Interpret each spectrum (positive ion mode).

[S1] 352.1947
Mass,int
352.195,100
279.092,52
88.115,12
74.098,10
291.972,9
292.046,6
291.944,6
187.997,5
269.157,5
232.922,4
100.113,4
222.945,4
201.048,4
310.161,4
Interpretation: Low-mass fragments fit 100.113 C6H14N+. Ranked ion formulas (unconfirmed): C19H30NO3S+ (score 0.10, explains 38%). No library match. Retention time: 1032 s.

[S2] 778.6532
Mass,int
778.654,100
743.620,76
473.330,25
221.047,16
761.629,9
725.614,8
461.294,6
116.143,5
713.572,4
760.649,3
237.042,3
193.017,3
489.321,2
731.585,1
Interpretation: Losses from the precursor: NH3 to 761.629, H2O + NH3 to 743.620. Low-mass fragments fit 116.143 C7H18N+. Formula: undetermined. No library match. Retention time: 1050 s.

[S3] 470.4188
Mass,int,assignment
470.418,100,C28H56NO4+ precursor
100.112,80,C6H14N+
383.332,26,
88.112,13,C5H14N+
453.227,12,
453.345,8,
83.086,8,C6H11+
88.076,7,C4H10NO+
453.320,5,
409.921,5,
410.181,5,
407.989,5,
344.186,5,
299.148,4,
Interpretation: Best ion formula, uncertain: C28H56NO4+. Retention time: 1095 s.

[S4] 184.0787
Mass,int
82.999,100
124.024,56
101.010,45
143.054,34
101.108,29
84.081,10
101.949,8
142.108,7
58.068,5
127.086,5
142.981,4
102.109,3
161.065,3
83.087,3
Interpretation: Low-mass fragments fit 84.081 C5H10N+. Formula: undetermined. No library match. Retention time: 1096 s.

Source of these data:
Source: Homo sapiens
Treatment: peak exercise
Material: plasma
Clinical group: scleroderma with PAH
Method: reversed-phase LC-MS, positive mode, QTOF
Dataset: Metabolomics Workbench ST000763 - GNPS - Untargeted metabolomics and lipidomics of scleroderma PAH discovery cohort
